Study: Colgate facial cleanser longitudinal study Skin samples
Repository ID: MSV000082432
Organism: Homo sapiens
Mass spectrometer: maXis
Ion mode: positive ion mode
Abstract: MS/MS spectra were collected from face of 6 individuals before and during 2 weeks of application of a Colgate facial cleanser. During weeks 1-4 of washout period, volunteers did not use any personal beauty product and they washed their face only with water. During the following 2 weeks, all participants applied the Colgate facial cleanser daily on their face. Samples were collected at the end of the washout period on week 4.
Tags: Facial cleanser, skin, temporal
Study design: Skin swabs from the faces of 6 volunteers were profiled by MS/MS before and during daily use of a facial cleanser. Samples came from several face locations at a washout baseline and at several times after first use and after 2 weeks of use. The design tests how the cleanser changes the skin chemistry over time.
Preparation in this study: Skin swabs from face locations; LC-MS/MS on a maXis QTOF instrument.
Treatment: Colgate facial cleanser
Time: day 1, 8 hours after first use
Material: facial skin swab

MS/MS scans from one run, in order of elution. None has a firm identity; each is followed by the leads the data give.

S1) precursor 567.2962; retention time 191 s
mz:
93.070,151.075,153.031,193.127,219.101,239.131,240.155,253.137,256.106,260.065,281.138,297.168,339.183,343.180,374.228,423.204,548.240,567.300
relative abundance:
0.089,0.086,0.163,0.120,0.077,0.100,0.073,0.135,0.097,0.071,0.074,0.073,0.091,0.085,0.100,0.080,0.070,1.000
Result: By mass alone: 93.070 C7H9+.

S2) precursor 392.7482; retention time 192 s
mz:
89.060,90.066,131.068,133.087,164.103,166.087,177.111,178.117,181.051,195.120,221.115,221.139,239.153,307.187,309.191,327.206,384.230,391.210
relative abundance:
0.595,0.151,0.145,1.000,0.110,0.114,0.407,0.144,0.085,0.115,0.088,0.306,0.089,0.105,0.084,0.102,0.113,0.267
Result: By mass alone: 166.087 C9H12NO2+, 89.060 C4H9O2+.

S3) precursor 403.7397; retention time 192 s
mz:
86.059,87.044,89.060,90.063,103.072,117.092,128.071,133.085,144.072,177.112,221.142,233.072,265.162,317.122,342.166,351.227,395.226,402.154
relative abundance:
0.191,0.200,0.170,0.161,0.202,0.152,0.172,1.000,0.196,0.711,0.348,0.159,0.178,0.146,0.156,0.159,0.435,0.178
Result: By mass alone: 89.060 C4H9O2+, 87.044 C4H7O2+, 86.059 C4H8NO+.

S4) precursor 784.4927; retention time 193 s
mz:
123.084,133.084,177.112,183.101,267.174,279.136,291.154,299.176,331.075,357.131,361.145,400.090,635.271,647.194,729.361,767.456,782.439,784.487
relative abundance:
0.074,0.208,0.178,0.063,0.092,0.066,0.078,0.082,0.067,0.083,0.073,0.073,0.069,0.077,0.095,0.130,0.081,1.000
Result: Best ion formula, uncertain: C34H74NO18+. This scan alone may not settle the call.

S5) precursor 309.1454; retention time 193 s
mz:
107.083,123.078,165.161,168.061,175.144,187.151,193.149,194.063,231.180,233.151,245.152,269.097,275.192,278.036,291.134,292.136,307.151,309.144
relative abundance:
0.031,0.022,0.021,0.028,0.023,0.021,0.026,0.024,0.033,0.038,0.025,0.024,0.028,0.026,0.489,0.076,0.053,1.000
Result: Likely formula C15H20N2O5 ([M+H]+, ion C15H21N2O5+). This scan alone may not settle the call. Estimated probability 0.78.
Peak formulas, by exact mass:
- 309.144 C15H21N2O5+ precursor
- 291.134 C15H19N2O4+ loss of H2O

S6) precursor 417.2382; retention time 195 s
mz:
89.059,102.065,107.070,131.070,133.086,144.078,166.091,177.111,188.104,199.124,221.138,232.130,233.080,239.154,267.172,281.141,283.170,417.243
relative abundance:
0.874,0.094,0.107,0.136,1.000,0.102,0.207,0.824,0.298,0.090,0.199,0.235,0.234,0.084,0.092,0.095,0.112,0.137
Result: Tentative formulas, best first: C23H33N2O5+ (85% of fragment height). By mass alone: 107.070 C4H11O3+, 89.059 C4H9O2+.

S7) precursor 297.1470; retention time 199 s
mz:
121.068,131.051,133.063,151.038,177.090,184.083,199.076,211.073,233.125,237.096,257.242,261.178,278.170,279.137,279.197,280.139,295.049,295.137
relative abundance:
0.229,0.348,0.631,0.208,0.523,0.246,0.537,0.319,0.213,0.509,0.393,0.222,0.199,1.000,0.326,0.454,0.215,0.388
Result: Mass differences fit H2O to 279.137.

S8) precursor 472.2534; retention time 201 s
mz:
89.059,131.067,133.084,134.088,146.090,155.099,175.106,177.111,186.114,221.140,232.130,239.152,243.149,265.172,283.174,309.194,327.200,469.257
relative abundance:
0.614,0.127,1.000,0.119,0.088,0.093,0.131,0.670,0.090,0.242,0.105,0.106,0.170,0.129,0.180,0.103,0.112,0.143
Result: By mass alone: 89.059 C4H9O2+.

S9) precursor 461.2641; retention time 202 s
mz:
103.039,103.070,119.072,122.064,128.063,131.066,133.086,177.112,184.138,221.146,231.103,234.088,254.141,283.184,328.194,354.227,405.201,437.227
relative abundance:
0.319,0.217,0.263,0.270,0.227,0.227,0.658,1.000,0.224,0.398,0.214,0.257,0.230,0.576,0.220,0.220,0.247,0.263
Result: Mass differences fit C4H8 to 405.201. By mass alone: 103.039 C4H7O3+.

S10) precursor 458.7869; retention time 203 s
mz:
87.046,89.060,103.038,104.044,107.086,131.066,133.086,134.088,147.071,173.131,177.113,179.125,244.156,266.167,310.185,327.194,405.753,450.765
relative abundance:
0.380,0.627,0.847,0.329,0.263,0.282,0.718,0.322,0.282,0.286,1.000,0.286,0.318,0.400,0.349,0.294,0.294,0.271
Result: By mass alone: 107.086 C8H11+, 103.038 C4H7O3+, 89.060 C4H9O2+.

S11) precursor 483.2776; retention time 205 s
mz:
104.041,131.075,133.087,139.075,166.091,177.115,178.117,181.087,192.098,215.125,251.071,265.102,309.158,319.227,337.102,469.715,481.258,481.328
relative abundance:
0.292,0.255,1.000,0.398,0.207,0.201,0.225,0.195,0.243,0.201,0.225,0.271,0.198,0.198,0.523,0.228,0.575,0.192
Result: Unassigned.

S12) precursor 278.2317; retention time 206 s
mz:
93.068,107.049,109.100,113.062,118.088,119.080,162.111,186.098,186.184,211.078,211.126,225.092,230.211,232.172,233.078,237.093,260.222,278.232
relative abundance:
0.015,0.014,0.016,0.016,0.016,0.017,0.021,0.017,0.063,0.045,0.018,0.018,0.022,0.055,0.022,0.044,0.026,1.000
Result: Best ion formula, uncertain: C14H32NO4+.

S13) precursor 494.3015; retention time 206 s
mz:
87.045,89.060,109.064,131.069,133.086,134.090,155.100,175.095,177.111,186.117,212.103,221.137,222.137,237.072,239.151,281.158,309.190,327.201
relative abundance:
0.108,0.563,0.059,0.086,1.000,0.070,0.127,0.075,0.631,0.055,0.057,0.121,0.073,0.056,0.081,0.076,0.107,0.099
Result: By mass alone: 89.060 C4H9O2+, 87.045 C4H7O2+.

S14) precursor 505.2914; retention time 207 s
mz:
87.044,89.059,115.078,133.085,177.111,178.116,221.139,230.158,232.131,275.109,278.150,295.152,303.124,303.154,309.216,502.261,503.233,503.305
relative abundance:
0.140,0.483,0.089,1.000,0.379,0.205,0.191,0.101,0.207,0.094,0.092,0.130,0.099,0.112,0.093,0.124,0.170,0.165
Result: By mass alone: 89.059 C4H9O2+, 87.044 C4H7O2+.

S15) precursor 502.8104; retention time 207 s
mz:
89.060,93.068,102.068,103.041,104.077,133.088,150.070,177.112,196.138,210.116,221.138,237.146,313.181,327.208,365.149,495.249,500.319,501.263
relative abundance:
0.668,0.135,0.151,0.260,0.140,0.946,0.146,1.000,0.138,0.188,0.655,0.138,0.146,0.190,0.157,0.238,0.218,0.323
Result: By mass alone: 89.060 C4H9O2+.

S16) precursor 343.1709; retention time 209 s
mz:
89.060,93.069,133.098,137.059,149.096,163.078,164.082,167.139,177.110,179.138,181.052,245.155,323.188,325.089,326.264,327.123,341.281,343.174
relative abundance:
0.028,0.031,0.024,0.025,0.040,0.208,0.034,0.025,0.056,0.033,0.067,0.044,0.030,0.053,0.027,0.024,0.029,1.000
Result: Mass differences fit C6H8O6 to 167.139. By mass alone: 93.069 C7H9+, 89.060 C4H9O2+.

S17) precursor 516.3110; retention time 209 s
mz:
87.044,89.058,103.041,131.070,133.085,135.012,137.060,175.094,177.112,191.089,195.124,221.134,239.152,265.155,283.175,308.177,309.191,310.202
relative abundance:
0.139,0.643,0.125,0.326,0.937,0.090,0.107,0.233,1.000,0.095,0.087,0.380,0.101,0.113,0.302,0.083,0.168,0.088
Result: By mass alone: 89.058 C4H9O2+, 87.044 C4H7O2+.

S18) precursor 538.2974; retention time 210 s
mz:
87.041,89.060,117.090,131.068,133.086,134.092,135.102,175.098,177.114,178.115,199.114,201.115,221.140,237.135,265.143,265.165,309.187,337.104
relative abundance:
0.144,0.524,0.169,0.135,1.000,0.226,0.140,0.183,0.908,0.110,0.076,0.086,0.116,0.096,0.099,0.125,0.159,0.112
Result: By mass alone: 135.102 C6H15O3+, 89.060 C4H9O2+.

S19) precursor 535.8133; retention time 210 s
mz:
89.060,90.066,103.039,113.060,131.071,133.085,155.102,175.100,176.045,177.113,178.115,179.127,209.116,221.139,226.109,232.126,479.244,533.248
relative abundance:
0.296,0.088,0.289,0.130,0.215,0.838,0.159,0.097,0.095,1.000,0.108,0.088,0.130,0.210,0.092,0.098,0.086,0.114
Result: By mass alone: 103.039 C4H7O3+, 89.060 C4H9O2+.

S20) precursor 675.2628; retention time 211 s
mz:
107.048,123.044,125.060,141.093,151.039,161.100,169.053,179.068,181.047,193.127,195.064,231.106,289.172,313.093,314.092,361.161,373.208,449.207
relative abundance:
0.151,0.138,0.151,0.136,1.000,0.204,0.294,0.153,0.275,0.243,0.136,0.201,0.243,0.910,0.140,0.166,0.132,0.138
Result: Best ion formula, uncertain: C34H43O14+. Estimated probability 0.60.
Peak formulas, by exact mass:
- 373.208 C15H33O10+
- 313.093 C14H17O8+
- 195.064 C10H11O4+
- 151.039 C8H7O3+
- 125.060 C7H9O2+
- 123.044 C7H7O2+
Structure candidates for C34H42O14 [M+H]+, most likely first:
- COc1cc(CC(CO)C(CO)Cc2ccc(OC3OC(COC(=O)c4ccc(O)c(OC)c4)C(O)C(O)C3O)c(OC)c2)ccc1O, p=0.14
- something else, p=0.86

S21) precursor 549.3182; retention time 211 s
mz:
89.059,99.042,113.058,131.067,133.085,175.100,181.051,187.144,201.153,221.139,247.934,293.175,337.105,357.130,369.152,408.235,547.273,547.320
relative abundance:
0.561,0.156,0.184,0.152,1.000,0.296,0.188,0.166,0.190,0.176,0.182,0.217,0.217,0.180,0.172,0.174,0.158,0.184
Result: By mass alone: 89.059 C4H9O2+.

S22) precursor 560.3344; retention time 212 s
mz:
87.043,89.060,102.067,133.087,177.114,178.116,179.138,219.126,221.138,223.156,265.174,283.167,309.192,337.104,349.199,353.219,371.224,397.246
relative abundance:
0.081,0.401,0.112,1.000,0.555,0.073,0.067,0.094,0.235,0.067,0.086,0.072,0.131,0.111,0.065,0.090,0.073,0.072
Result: By mass alone: 89.060 C4H9O2+, 87.043 C4H7O2+.

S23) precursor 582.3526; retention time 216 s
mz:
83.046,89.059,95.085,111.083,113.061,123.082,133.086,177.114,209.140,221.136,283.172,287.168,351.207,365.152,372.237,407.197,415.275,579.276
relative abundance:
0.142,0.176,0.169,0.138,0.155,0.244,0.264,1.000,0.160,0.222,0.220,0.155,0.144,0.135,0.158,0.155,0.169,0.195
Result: By mass alone: 95.085 C7H11+, 89.059 C4H9O2+.

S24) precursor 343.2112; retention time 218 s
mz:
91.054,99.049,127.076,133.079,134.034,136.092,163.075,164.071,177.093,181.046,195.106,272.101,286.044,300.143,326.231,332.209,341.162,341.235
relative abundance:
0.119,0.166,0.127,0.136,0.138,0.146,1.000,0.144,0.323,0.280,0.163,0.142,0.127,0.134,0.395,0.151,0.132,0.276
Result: Best ion formula, uncertain: C18H31O6+. The call may need more than this one scan. Some main peaks are unassigned, so the spectrum may be mixed.

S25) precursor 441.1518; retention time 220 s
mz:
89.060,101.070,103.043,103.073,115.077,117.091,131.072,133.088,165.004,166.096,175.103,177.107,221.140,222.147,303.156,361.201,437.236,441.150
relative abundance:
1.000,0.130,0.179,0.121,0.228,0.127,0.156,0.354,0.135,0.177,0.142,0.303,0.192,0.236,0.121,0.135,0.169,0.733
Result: Best ion formula, uncertain: C22H26NaO8+. This scan alone may not settle the call.
